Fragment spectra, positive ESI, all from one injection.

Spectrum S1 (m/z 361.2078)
strong (>30%): 86.0964 [C5H12N+]
medium (5-30%): 69.0699 [C5H9+] 70.0652 [C4H8N+] 72.0808 [C4H10N+] 74.0600 [C3H8NO+] 83.0603 [C4H7N2+] 84.0444 [C4H6NO+] 87.0553 [C3H7N2O+] 88.0392 [C3H6NO2+] 98.0236 [C4H4NO2+] 120.0655 [C4H10NO3+] 131.1178 [C6H15N2O+] 166.0862 [C9H12NO2+] 202.0823 [C7H12N3O4+] 230.0773 [C8H12N3O5+] 230.1128 [C9H16N3O4+] 242.1498 [C11H20N3O3+] 343.1976 [C15H27N4O5+ loss of H2O]
ID: [M+H]+ of C15H28N4O6; a weak lead is Ile-Gln-Thr, CCC(C)C(N)C(=O)NC(CCC(N)=O)C(=O)NC(C(=O)O)C(C)O or something close to it. Eluted at 52 s.
Possible structures for C15H28N4O6 [M+H]+ (probability): Ile-Gln-Thr, CCC(C)C(N)C(=O)NC(CCC(N)=O)C(=O)NC(C(=O)O)C(C)O, p=0.25; Leu-Gln-Thr, CC(C)CC(N)C(=O)NC(CCC(N)=O)C(=O)NC(C(=O)O)C(C)O, p=0.07; none of these, p=0.68

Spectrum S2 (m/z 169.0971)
strong (>30%): 70.0652 [C4H8N+ loss of C4H5NO2] 169.0970 [C8H13N2O2+ (precursor)]
medium (5-30%): 67.0544 [C5H7+] 72.0444 [C3H6NO+ loss of C5H7NO] 81.0699 [C6H9+ loss of C2H4N2O2] 84.0444 [C4H6NO+ loss of C4H7NO] 95.0855 [C7H11+ loss of CH2N2O2] 96.0806 [C6H10N+ loss of C2H3NO2] 98.0600 [C5H8NO+ loss of C3H5NO] 99.0553 [C4H7N2O+ loss of C4H6O] 121.0841 123.0805 126.0301 128.0192 141.0408 141.0659 [C6H9N2O2+ loss of C2H4] 141.1020 [C7H13N2O+ loss of CO] 152.0704 [C8H10NO2+ loss of NH3]
ID: Tentatively Cyclo(-Ala-Pro), CC1N=C(O)C2CCCN2C1=O (C8H12N2O2, [M+H]+). Likely class: Carboxylic acids and derivatives. Eluted at 45 s.
Possible structures for C8H12N2O2 [M+H]+ (probability): Cyclo(-Ala-Pro), CC1N=C(O)C2CCCN2C1=O, p=0.53; none of these, p=0.47

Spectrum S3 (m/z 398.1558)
strong (>30%): 70.0652 [C4H8N+] 74.0600 [C3H8NO+] 84.0443 [C4H6NO+] 110.0712 [C5H8N3+] 129.0658 [C5H9N2O2+] 136.0757 [C8H10NO+] 165.0546 [C9H9O3+] 171.0764 [C7H11N2O3+] 182.0812 [C9H12NO3+] 189.0869 [C7H13N2O4+] 217.0820 [C8H13N2O5+]
medium (5-30%): 56.0498 [C3H6N+] 84.0807 [C5H10N+] 88.0393 [C3H6NO2+] 101.0709 [C4H9N2O+] 123.0439 [C7H7O2+] 297.1078 [C13H17N2O6+] 398.1544 [C17H24N3O8+ (precursor)]
ID: [M+H]+ of C17H23N3O8; a weak lead is Thr-Asp-Tyr, CC(O)C(N)C(=O)NC(CC(=O)O)C(=O)NC(Cc1ccc(O)cc1)C(=O)O or something close to it. Eluted at 46 s.
Possible structures for C17H23N3O8 [M+H]+ (probability): Thr-Asp-Tyr, CC(O)C(N)C(=O)NC(CC(=O)O)C(=O)NC(Cc1ccc(O)cc1)C(=O)O, p=0.56; none of these, p=0.44

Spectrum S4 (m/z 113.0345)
strong (>30%): 70.0288 [C3H4NO+ loss of HNCO] 113.0345 [C4H5N2O2+ (precursor)]
medium (5-30%): 69.0336 96.0079 [C4H2NO2+ loss of NH3]
weak (<5%): 53.0025 67.0544 68.0132 68.0496 70.0652 95.0239 [C4H3N2O+ loss of H2O] 96.0442
ID: [M+H]+ of C4H4N2O2; a weak lead is Uracil, O=c1cc[nH]c(=O)[nH]1 or something close to it. Eluted at 50 s.
Possible structures for C4H4N2O2 [M+H]+ (probability): Uracil, O=c1cc[nH]c(=O)[nH]1, p=0.40; none of these, p=0.60

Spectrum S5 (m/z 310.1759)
strong (>30%): 70.0652 [C4H8N+] 213.1233 [C10H17N2O3+ loss of C5H7NO] 310.1754 [C15H24N3O4+ (precursor)]
medium (5-30%): 72.0808 [C4H10N+] 84.0443 [C4H6NO+] 84.0808 [C5H10N+] 86.0964 [C5H12N+] 98.0601 [C5H8NO+] 116.0706 [C5H10NO2+] 120.0808 [C8H10N+] 121.0284 [C7H5O2+] 126.0550 [C6H8NO2+] 167.0340 [C8H7O4+] 195.1127 [C10H15N2O2+] 274.0919
weak (<5%): 60.0447 [C2H6NO+] 177.1022 197.0443
ID: [M+H]+ of C15H23N3O4; probably Pro-Pro-Pro, O=C(O)C1CCCN1C(=O)C1CCCN1C(=O)C1CCCN1 or a near isomer. Likely class: Polypeptides. Eluted at 51 s.
Possible structures for C15H23N3O4 [M+H]+ (probability): Pro-Pro-Pro, O=C(O)C1CCCN1C(=O)C1CCCN1C(=O)C1CCCN1, p=0.78; none of these, p=0.22

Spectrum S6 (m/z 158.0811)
strong (>30%): 70.0651 [C4H8N+ loss of C3H4O3] 84.0807 [C5H10N+ loss of C2H2O3] 97.0076 106.9918 112.0756 [C6H10NO+ loss of CH2O2] 112.1119 125.0024 158.0809 [C7H12NO3+ (precursor)]
medium (5-30%): 56.0498 [C3H6N+] 69.0699 [C5H9+ loss of C2H3NO3] 74.0236 [C2H4NO2+ loss of C5H8O] 78.9970 84.0443 [C4H6NO+ loss of C3H6O2] 86.0964 [C5H12N+ loss of C2O3] 98.0600 [C5H8NO+ loss of C2H4O2] 102.0549 [C4H8NO2+ loss of C3H4O] 111.9683 140.0704 [C7H10NO2+ loss of H2O]
ID: Composition C7H12NO3+; not identified further. Eluted at 48 s.

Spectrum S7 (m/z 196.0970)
strong (>30%): 84.0807 [C5H10N+] 121.0284 [C7H5O2+ loss of C3H9NO] 136.0757 [C8H10NO+ tyrosine immonium] 137.0598 [C8H9O2+ loss of C2H5NO] 142.9818 154.9419 154.9817 172.9543
medium (5-30%): 70.0652 [C4H8N+] 80.9451 86.0964 91.0541 [C7H7+ benzyl/tropylium] 116.9660 119.0490 [C8H7O+ loss of C2H7NO2] 136.9309 150.0911 [C9H12NO+ loss of CH2O2] 179.0693 [C10H11O3+ loss of NH3] 196.0935
ID: [M+H]+ of C10H13NO3, probably Tyrosine methyl ester, COC(=O)C(N)Cc1ccc(O)cc1. Eluted at 52 s.
Possible structures for C10H13NO3 [M+H]+ (probability): Tyrosine methyl ester, COC(=O)C(N)Cc1ccc(O)cc1, p=0.72; N-Acetyldopamine, CC(=O)NCCc1ccc(O)c(O)c1, p=0.04; none of these, p=0.24

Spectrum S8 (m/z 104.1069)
strong (>30%): 60.0810 [C3H10N+ loss of C2H4O] 104.1069 [C5H14NO+ (precursor)]
medium (5-30%): 58.0654 [C3H8N+ loss of C2H6O] 61.0108
weak (<5%): 56.0497 [C3H6N+ loss of C2H8O] 59.0731 69.0336 76.0262 86.0599 86.0963 [C5H12N+ loss of H2O] 87.0439
ID: [M]+ of C5H14NO; a weak lead is Choline, C[N+](C)(C)CCO or something close to it. Eluted at 45 s.
Possible structures for C5H14NO [M]+ (probability): Choline, C[N+](C)(C)CCO, p=0.47; none of these, p=0.53

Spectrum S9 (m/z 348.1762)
strong (>30%): 86.0963 [C5H12N+]
medium (5-30%): 56.0498 [C3H6N+] 69.0699 [C5H9+] 70.0652 [C4H8N+] 72.0808 [C4H10N+] 74.0600 [C3H8NO+] 84.0444 [C4H6NO+] 88.0392 [C3H6NO2+] 102.0549 [C4H8NO2+] 120.0655 [C4H10NO3+] 140.0705 [C7H10NO2+] 183.1128 [C9H15N2O2+] 201.1233 [C9H17N2O3+] 203.1026 [C8H15N2O4+] 217.0819 [C8H13N2O5+] 229.1181 [C10H17N2O4+] 231.0972 [C9H15N2O5+] 235.0922 [C8H15N2O6+]
ID: [M+H]+ of C14H25N3O7; a weak lead is Ile-Asp-Thr, CCC(C)C(N)C(=O)NC(CC(=O)O)C(=O)NC(C(=O)O)C(C)O or something close to it. Eluted at 48 s.
Possible structures for C14H25N3O7 [M+H]+ (probability): Ile-Asp-Thr, CCC(C)C(N)C(=O)NC(CC(=O)O)C(=O)NC(C(=O)O)C(C)O, p=0.35; Leu-Asp-Thr, CC(C)CC(N)C(=O)NC(CC(=O)O)C(=O)NC(C(=O)O)C(C)O, p=0.05; none of these, p=0.60

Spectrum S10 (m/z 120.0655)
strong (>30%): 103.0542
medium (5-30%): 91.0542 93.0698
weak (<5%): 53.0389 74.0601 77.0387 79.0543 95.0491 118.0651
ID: Composition C4H10NO3+; not identified further. Eluted at 38 s.

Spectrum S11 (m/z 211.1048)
strong (>30%): 70.0652 [C4H8N+] 86.0964 [C5H12N+] 211.1058 [C8H16N2NaO3+ (precursor)]
medium (5-30%): 69.0700 [C5H9+] 72.0808 [C4H10N+] 81.0699 [C6H9+] 84.0444 [C4H6NO+] 84.0808 [C5H10N+] 95.0855 [C7H11+] 98.0211 [C2H5NNaO2+] 98.0600 [C5H8NO+] 114.0912 [C6H12NO+ loss of C2H4NNaO2] 120.0809 [C8H10N+ loss of H6NNaO3] 138.1277 183.1132 183.1490 187.9173 193.9731
ID: Ion formula probably C8H16N2NaO3+. Eluted at 49 s.

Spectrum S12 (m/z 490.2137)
strong (>30%): 70.0652 [C4H8N+] 72.0808 [C4H10N+] 84.0443 [C4H6NO+] 84.0808 [C5H10N+] 86.0963 [C5H12N+]
medium (5-30%): 74.0599 [C3H8NO+] 81.0334 [C5H5O+] 83.0603 [C4H7N2+] 87.0551 [C3H7N2O+] 98.0964 [C6H12N+] 101.0707 [C4H9N2O+] 102.0549 [C4H8NO2+] 129.1020 [C6H13N2O+] 141.0656 [C6H9N2O2+] 159.0767 [C6H11N2O3+] 187.0714 [C7H11N2O4+] 229.1173 [C10H17N2O4+] 244.0925 [C9H14N3O5+]
ID: Ion formula probably C19H32N5O10+. The call may need more than this one scan. Eluted at 56 s.

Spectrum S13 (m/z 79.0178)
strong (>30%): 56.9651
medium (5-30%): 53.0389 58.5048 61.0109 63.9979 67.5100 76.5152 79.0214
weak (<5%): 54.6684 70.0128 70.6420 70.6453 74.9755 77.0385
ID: Composition C5H3O+; not identified further. This ion alone may not settle the call. Some main peaks are unassigned, so the spectrum may be mixed. Eluted at 49 s.

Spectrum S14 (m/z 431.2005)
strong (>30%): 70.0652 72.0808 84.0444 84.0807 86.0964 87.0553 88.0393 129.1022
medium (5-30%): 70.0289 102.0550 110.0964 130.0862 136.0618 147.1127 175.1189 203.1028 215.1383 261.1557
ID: Ranked ion formulas (unconfirmed): C19H31N2O9+, score 0.44. By mass alone: 147.1127 C6H15N2O2+, 136.0618 C5H6N5+, 130.0862 C6H12NO2+, 129.1022 C6H13N2O+, 110.0964 C7H12N+, 102.0550 C4H8NO2+, 88.0393 C3H6NO2+, 87.0553 C3H7N2O+, 86.0964 C5H12N+, 84.0807 C5H10N+, 84.0444 C4H6NO+, 72.0808 C4H10N+, 70.0652 C4H8N+, 70.0289 C3H4NO+. Eluted at 55 s.

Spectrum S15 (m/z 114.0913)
strong (>30%): 68.0495 [C4H6N+ loss of C2H6O] 114.0912 [C6H12NO+ (precursor)]
medium (5-30%): 69.0699 [C5H9+ loss of CH3NO] 71.0321 72.0444 [C3H6NO+ loss of C3H6] 72.9371 79.0542 [C6H7+ loss of H2O + NH3] 86.0600 [C4H8NO+ loss of C2H4] 86.0712 96.0807 [C6H10N+ loss of H2O]
weak (<5%): 58.0654 [C3H8N+ loss of C3H4O] 69.0335 [C4H5O+ loss of C2H7N] 70.0288 [C3H4NO+ loss of C3H8] 72.0808 [C4H10N+ loss of C2H2O] 90.9477 97.0111 97.0648 [C6H9O+ loss of NH3] 104.0816
ID: Ion C6H12NO+, likely [M+H]+ of C6H11NO; structure open. Eluted at 42 s.
Possible structures (probability): Caprolactam, OC1=NCCCCC1 as [M+H]+, p=0.49; Aminocaproic acid, NCCCCCC(=O)O as [M+H-H2O]+, p=0.04; none of these, p=0.47

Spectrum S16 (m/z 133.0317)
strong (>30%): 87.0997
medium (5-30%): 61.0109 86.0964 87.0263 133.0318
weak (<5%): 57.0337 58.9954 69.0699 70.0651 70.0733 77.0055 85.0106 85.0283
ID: Neutral losses: CH2O2 to 87.0263. Eluted at 40 s.

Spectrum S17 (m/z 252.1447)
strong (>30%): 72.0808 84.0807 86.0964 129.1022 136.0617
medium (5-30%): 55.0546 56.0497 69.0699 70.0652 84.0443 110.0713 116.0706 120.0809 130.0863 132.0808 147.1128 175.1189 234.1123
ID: Ranked ion formulas (unconfirmed): C11H18N5O2+, score 0.56; C11H26NOS2+, score 0.15. If C11H18N5O2+: fragment formulas: 175.1189 C6H15N4O2+, 147.1128 C6H15N2O2+, 136.0617 C5H6N5+, 132.0808 C9H10N+, 130.0863 C6H12NO2+, 129.1022 C6H13N2O+, 120.0809 C8H10N+, 116.0706 C5H10NO2+, 110.0713 C5H8N3+, 86.0964 C5H12N+, 84.0807 C5H10N+, 84.0443 C4H6NO+, 72.0808 C4H10N+, 70.0652 C4H8N+, 69.0699 C5H9+, 56.0497 C3H6N+, 55.0546 C4H7+. Eluted at 45 s.

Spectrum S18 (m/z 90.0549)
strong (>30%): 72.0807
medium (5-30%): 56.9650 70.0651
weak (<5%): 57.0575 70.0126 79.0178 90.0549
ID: Composition C3H8NO2+; not identified further. Some main peaks are unassigned, so the spectrum may be mixed. Eluted at 47 s.

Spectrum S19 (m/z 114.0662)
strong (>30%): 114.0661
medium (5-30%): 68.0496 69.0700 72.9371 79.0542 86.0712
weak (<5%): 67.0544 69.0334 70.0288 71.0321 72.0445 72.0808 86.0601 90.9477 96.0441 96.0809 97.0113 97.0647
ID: Composition C4H8N3O+; not identified further. Eluted at 50 s.

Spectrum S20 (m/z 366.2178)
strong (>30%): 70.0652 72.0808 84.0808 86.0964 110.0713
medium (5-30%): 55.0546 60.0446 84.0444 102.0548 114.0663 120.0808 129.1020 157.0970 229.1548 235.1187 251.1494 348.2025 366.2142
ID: By mass alone: 157.0970 C7H13N2O2+, 129.1020 C6H13N2O+, 120.0808 C8H10N+, 114.0663 C4H8N3O+, 110.0713 C5H8N3+, 102.0548 C4H8NO2+, 86.0964 C5H12N+, 84.0808 C5H10N+, 84.0444 C4H6NO+, 72.0808 C4H10N+, 70.0652 C4H8N+, 60.0446 C2H6NO+, 55.0546 C4H7+. Eluted at 55 s.

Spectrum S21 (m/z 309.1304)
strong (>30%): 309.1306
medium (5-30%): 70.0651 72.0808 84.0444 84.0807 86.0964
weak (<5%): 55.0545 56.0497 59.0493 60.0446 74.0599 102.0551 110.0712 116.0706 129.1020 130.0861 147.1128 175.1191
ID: Ranked ion formulas (unconfirmed): C12H17N6O4+, score 0.58. If right, neutral C12H16N6O4, [M+H]+. If C12H17N6O4+: fragments: 130.0861 C6H12NO2+, 129.1020 C6H13N2O+, 116.0706 C5H10NO2+, 110.0712 C5H8N3+, 102.0551 C4H8NO2+, 86.0964 C5H12N+, 84.0807 C5H10N+, 84.0444 C4H6NO+, 74.0599 C3H8NO+, 72.0808 C4H10N+, 70.0651 C4H8N+, 60.0446 C2H6NO+, 59.0493 C3H7O+, 56.0497 C3H6N+, 55.0545 C4H7+. Eluted at 54 s.

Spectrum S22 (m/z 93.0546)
strong (>30%): 57.0338 [C3H5O+ loss of 2 H2O]
medium (5-30%): 53.0389 60.9579 71.0729 91.0542
weak (<5%): 51.0234 52.9312 56.9651 57.0576 65.0389 72.0806 75.0442 [C3H7O2+ loss of H2O] 81.0337 84.0809
ID: [M+H]+ of C3H8O3, probably Glycerol, OCC(O)CO. Likely class: Organooxygen compounds. Eluted at 44 s.
Possible structures for C3H8O3 [M+H]+ (probability): Glycerol, OCC(O)CO, p=0.79; none of these, p=0.21

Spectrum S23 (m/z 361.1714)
strong (>30%): 86.0964 [C5H12N+]
medium (5-30%): 69.0700 [C5H9+] 70.0288 [C3H4NO+] 70.0652 [C4H8N+] 72.0808 [C4H10N+] 74.0601 [C3H8NO+] 83.0604 [C4H7N2+] 84.0444 [C4H6NO+] 84.0808 [C5H10N+] 87.0553 [C3H7N2O+] 88.0393 [C3H6NO2+] 98.0236 [C4H4NO2+] 143.0453 [C5H7N2O3+] 184.0717 [C7H10N3O3+] 202.0822 [C7H12N3O4+] 230.0773 [C8H12N3O5+] 230.1130 [C9H16N3O4+] 242.1500 [C11H20N3O3+]
ID: [M+H]+ of C14H24N4O7; a weak lead is Asn-Asp-Ile, CCC(C)C(NC(=O)C(CC(=O)O)NC(=O)C(N)CC(N)=O)C(=O)O or something close to it. Eluted at 50 s.
Possible structures for C14H24N4O7 [M+H]+ (probability): Asn-Asp-Ile, CCC(C)C(NC(=O)C(CC(=O)O)NC(=O)C(N)CC(N)=O)C(=O)O, p=0.26; Asn-Asp-Leu, CC(C)CC(NC(=O)C(CC(=O)O)NC(=O)C(N)CC(N)=O)C(=O)O, p=0.05; none of these, p=0.69

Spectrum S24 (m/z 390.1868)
strong (>30%): 84.0443 [C4H6NO+] 86.0964 [C5H12N+] 243.1337 [C11H19N2O4+]
medium (5-30%): 72.0808 [C4H10N+] 84.0807 [C5H10N+] 102.0549 [C4H8NO2+] 130.0498 [C5H8NO3+] 148.0603 [C5H10NO4+] 215.1389 [C10H19N2O3+] 241.0815 [C10H13N2O5+] 259.0917 [C10H15N2O6+] 277.1023 [C10H17N2O7+]
weak (<5%): 69.0699 [C5H9+] 70.0651 87.0552 129.1020 197.1285 [C10H17N2O2+] 390.1884 [C16H28N3O8+ (precursor)]
ID: [M+H]+ of C16H27N3O8; a weak lead is Leu-Glu-Glu, CC(C)CC(N)C(=O)NC(CCC(=O)O)C(=O)NC(CCC(=O)O)C(=O)O or something close to it. Eluted at 47 s.
Possible structures for C16H27N3O8 [M+H]+ (probability): Leu-Glu-Glu, CC(C)CC(N)C(=O)NC(CCC(=O)O)C(=O)NC(CCC(=O)O)C(=O)O, p=0.40; Ile-Glu-Glu, CCC(C)C(N)C(=O)NC(CCC(=O)O)C(=O)NC(CCC(=O)O)C(=O)O, p=0.06; none of these, p=0.54

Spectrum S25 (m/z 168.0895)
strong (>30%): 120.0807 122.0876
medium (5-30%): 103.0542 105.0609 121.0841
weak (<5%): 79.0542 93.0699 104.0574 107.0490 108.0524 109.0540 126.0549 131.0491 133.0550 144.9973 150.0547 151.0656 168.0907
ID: By mass alone: 120.0807 C8H10N+, 103.0542 C8H7+. Eluted at 39 s.

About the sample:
Instrument: Q Exactive
Sample: run type: pooled QC; method: C8 reverse phase, positive mode, Q Exactive ddMS2
Data set: Mice GIMap Small-Intestine Positive
Accession: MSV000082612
